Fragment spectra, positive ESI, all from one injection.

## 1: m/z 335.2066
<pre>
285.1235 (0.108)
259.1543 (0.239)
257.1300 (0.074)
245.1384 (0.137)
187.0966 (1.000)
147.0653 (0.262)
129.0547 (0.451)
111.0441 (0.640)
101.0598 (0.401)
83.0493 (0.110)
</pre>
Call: Ion C16H31O7+, likely [M+H]+ of C16H30O7; structure open. tR 360 s.
Assigned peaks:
83.0493 = C5H7O+
101.0598 = C5H9O2+
111.0441 = C6H7O2+
187.0966 = C9H15O4+
245.1384 = C12H21O5+ (loss of C4H10O2)
259.1543 = C13H23O5+ (loss of C3H8O2)
Structure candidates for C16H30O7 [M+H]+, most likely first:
6-(2,2-dibutoxyethylperoxy)-6-oxohexanoic acid, CCCCOC(COOC(=O)CCCCC(=O)O)OCCCC, p=13%
6-(2-butoxy-1,1-diethoxyethoxy)-6-oxohexanoic acid, CCCCOCC(OCC)(OCC)OC(=O)CCCCC(=O)O, p=7%
6-(2-butoxy-2,2-diethoxyethoxy)-6-oxohexanoic acid, CCCCOC(COC(=O)CCCCC(=O)O)(OCC)OCC, p=6%
not listed, p=74%

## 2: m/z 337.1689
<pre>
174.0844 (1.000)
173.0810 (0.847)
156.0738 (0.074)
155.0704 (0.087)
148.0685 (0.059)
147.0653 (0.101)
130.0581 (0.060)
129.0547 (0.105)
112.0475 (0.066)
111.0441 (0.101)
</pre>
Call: Ion C14H26NO8+, likely [M+NH4]+ of C14H22O8; structure open. The selected precursor is its M+1 isotope peak. tR 332 s.

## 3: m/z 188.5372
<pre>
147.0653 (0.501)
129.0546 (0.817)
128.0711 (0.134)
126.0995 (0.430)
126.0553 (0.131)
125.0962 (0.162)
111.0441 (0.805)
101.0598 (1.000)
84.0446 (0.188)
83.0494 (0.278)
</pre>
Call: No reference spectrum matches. No confident formula. tR 331 s.

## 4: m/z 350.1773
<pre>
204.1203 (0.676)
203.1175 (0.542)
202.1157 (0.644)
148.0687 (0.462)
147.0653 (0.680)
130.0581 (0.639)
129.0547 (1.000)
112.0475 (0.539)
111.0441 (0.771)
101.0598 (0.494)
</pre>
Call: Probably not a sample metabolite as such: magnesium adduct ion, MgC12H28N3O7+. tR 400 s.

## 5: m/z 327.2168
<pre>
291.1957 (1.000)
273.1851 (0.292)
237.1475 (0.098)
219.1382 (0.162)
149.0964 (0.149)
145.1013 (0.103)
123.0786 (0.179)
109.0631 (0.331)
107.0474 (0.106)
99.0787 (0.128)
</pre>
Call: Tentative composition C18H31O5+. This ion alone may not settle the call. tR 371 s.
Assigned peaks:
145.1013 = C11H13+
149.0964 = C10H13O+
273.1851 = C18H25O2+ (loss of 3 H2O)
291.1957 = C18H27O3+ (loss of 2 H2O)

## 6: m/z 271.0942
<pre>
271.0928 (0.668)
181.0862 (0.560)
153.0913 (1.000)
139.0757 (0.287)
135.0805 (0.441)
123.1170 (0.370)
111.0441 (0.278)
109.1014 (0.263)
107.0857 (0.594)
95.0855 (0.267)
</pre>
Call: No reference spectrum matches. Formula candidates: C14H16NaO4+ (score 0.15, explains 96%). By mass alone: 153.0913 C9H13O2+, 139.0757 C8H11O2+, 135.0805 C9H11O+, 111.0441 C6H7O2+, 109.1014 C8H13+, 107.0857 C8H11+, 95.0855 C7H11+. tR 344 s.

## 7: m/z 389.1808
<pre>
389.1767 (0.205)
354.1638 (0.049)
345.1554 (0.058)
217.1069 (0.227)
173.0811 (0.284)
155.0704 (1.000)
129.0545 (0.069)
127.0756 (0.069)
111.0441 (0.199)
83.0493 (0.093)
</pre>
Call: Tentatively 1,4,7,14,17-pentaoxacyclotricosane-8,13,18,23-tetrone, O=C1CCCCC(=O)OCCOC(=O)CCCCC(=O)OCCOCCO1 or a related isomer (C18H28O9, [M+H]+). Likely class: Carboxylic acids and derivatives. tR 351 s.
Assigned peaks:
83.0493 = C5H7O+
111.0441 = C6H7O2+
127.0756 = C7H11O2+
155.0704 = C8H11O3+
173.0811 = C8H13O4+
217.1069 = C10H17O5+
345.1554 = C16H25O8+ (loss of C2H4O)
389.1767 = precursor
Structure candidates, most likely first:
1,4,7,14,17-pentaoxacyclotricosane-8,13,18,23-tetrone, O=C1CCCCC(=O)OCCOC(=O)CCCCC(=O)OCCOCCO1 as [M+H]+, p=12%
O=C(CCCCC(=O)OCCOC(=O)CCCCC(=O)OCCO)OCCO as [M+H-H2O]+, p=5%
O=C(O)CCCCC(=O)OCCOCCOCCOC(=O)CCCCC(=O)O as [M+H-H2O]+, p=4%
not listed, p=79%

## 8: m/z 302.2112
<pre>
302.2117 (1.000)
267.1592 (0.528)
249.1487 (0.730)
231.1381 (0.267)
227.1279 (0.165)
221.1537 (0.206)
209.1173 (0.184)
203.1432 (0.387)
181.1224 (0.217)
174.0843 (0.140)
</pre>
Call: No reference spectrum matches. No confident formula. tR 336 s.

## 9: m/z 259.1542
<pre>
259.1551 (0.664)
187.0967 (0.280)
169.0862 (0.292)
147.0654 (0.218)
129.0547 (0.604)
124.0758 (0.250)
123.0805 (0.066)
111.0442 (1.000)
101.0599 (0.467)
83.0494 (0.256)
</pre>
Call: Tentative composition C13H23O5+. tR 313 s.
Assigned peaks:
83.0494 = C5H7O+
101.0599 = C5H9O2+
111.0442 = C6H7O2+
123.0805 = C8H11O+
169.0862 = C9H13O3+ (loss of C4H10O2)
187.0967 = C9H15O4+ (loss of C4H8O)
259.1551 = precursor

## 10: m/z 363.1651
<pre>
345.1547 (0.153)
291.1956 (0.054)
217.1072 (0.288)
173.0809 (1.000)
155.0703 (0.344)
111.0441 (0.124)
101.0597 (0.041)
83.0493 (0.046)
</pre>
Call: Tentatively O=C(O)CCCCC(=O)OCCOCCOC(=O)CCCCC(=O)O (C16H26O9, [M+H]+). Likely class: Carboxylic acids and derivatives. tR 340 s.
Assigned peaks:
83.0493 = C5H7O+
101.0597 = C5H9O2+
111.0441 = C6H7O2+
155.0703 = C8H11O3+
173.0809 = C8H13O4+
217.1072 = C10H17O5+
345.1547 = C16H25O8+ (loss of H2O)
Structure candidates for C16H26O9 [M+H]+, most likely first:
O=C(O)CCCCC(=O)OCCOCCOC(=O)CCCCC(=O)O, p=56%
not listed, p=44%

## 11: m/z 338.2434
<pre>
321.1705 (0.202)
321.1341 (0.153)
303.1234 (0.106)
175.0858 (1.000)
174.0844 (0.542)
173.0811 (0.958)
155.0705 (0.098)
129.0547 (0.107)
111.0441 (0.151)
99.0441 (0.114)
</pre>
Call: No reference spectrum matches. No confident formula. By mass alone: 155.0705 C8H11O3+, 111.0441 C6H7O2+, 99.0441 C5H7O2+. tR 333 s.

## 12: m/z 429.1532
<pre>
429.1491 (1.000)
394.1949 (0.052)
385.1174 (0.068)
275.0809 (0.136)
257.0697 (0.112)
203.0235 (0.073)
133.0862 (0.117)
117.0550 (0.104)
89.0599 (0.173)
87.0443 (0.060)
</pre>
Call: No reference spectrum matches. No confident formula. By mass alone: 133.0862 C6H13O3+, 117.0550 C5H9O3+, 89.0599 C4H9O2+, 87.0443 C4H7O2+. Commonly read as 133.0862 (polyethylene glycol unit), 89.0599 (polyethylene glycol unit), though other structures fit. tR 406 s.

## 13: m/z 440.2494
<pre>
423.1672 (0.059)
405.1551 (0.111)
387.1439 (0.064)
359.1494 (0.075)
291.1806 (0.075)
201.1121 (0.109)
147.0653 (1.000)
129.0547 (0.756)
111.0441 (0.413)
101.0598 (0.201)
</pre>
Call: Tentative composition C19H38NO10+. tR 314 s.
Assigned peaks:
101.0598 = C5H9O2+
111.0441 = C6H7O2+
201.1121 = C10H17O4+
291.1806 = C14H27O6+

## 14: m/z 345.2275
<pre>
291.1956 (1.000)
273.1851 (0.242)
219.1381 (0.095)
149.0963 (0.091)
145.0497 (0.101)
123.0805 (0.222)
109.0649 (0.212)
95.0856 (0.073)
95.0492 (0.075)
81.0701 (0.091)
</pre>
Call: Tentatively delta14-9-PhytoF, CCC(O)C=CC(O)C1CC(O)C(CCCCCCCC(=O)O)O1 or a related isomer (C18H32O6, [M+H]+). tR 323 s.
Assigned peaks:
81.0701 = C6H9+
95.0492 = C6H7O+
95.0856 = C7H11+
109.0649 = C7H9O+
123.0805 = C8H11O+
145.0497 = C6H9O4+
149.0963 = C10H13O+
273.1851 = C18H25O2+ (loss of H8O4)
291.1956 = C18H27O3+ (loss of 3 H2O)
Structure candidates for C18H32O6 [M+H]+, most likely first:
delta14-9-PhytoF, CCC(O)C=CC(O)C1CC(O)C(CCCCCCCC(=O)O)O1, p=8%
FA 18:2+4O, CCC(O)C1CC(O)C(C=CC(O)CCCCCCCC(=O)O)O1, p=5%
delta14-10-PhytoF, CCC(O)C=CC1OC(C(O)CCCCCCCC(=O)O)CC1O, p=4%
not listed, p=83%

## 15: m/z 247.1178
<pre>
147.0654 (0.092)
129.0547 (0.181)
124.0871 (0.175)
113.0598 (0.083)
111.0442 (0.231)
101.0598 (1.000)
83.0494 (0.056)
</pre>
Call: Tentative composition C11H19O6+. tR 359 s.
Assigned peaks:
83.0494 = C5H7O+
101.0598 = C5H9O2+
111.0442 = C6H7O2+
113.0598 = C6H9O2+

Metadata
Source given for the study: environmental samples
Acquired on: Q Exactive
Study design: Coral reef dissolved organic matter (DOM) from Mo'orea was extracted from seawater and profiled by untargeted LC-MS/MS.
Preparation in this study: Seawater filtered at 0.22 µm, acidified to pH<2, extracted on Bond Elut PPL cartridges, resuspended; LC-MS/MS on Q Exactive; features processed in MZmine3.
Material: seawater DOM (PPL extract)
Method: Q Exactive LC-MS/MS, PPL extract
Setting: coral reef, Mo'orea
Project: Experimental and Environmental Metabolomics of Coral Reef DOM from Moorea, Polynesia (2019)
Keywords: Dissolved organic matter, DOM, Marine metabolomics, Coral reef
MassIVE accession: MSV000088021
